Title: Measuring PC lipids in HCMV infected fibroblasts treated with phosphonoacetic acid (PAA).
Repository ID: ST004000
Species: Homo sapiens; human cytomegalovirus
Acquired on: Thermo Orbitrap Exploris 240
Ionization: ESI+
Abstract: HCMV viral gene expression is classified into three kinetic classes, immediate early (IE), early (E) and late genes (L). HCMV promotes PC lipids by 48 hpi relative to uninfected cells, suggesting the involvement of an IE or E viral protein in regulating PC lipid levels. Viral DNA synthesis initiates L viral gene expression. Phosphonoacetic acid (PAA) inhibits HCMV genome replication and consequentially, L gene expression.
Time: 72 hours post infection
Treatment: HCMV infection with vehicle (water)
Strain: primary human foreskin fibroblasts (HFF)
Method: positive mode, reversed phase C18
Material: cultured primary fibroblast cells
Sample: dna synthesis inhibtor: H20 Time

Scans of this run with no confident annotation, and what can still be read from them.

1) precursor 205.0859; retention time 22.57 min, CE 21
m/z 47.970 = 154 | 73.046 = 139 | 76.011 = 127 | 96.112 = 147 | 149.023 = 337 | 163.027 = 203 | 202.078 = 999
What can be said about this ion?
Best ion formula, uncertain: C12H13O3+. A better scan would help confirm this.

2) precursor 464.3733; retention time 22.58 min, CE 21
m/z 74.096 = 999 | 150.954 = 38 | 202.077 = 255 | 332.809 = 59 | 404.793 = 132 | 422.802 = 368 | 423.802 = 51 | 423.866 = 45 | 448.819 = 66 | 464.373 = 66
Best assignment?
Best ion formula, uncertain: C28H50NO4+. A better scan would help confirm this.
Assigned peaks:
  m/z 74.096 C4H12N+
  m/z 464.373 C28H50NO4+ (precursor)

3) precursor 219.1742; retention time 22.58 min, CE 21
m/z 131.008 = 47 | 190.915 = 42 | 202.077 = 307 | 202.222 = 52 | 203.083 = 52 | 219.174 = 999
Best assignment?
Best ion formula, uncertain: C15H23O+. A better scan would help confirm this.

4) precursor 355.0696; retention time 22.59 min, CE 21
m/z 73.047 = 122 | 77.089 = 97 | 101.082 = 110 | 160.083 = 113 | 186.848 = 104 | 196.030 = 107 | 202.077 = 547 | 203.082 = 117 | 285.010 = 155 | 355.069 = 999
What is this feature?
Reads as siloxane background ion. A better scan would help confirm this.

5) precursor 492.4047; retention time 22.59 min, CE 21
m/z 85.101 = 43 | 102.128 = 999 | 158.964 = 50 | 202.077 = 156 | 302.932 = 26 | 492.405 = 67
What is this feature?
[M+H]+ of C30H53NO4; a weak lead is CCCCCCNC(=O)CCC(C)C1CCC2C3C(O)CC4CC(O)CCC4(C)C3CC(O)C12C or something close to it.
Structure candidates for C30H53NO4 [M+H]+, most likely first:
  CCCCCCNC(=O)CCC(C)C1CCC2C3C(O)CC4CC(O)CCC4(C)C3CC(O)C12C, p=0.24
  CCCCCCNC(=O)CCC(C)C1CCC2C3C(O)C(O)C4CC(O)CCC4(C)C3CCC12C (in silico), p=0.04
  not listed, p=0.72
Assigned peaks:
  m/z 85.101 C6H13+
  m/z 102.128 C6H16N+
  m/z 492.405 C30H54NO4+ (precursor)

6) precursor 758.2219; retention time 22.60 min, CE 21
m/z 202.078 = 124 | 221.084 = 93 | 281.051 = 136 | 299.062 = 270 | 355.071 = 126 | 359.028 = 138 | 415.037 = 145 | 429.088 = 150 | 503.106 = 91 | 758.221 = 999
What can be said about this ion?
Formula: undetermined. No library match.

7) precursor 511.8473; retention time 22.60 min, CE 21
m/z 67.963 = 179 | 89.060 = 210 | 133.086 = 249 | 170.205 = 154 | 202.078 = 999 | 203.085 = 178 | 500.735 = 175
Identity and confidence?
Formula: undetermined. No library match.

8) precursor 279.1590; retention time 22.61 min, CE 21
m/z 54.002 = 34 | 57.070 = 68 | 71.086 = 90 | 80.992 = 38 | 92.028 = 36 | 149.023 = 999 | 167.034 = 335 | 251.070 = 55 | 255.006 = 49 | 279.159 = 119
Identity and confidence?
Tentatively MEHP, CCCCC(CC)COC(=O)c1ccccc1C(=O)O (C16H22O4, [M+H]+).
Structure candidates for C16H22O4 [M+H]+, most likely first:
  MEHP, CCCCC(CC)COC(=O)c1ccccc1C(=O)O, p=0.66
  Octyl hydrogen phthalate, CCCCCCCCOC(=O)c1ccccc1C(=O)O, p=0.04
  not listed, p=0.30
Assigned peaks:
  m/z 57.070 C4H9+
  m/z 71.086 C5H11+
  m/z 149.023 C8H5O3+
  m/z 167.034 C8H7O4+
  m/z 279.159 C16H23O4+ (precursor)
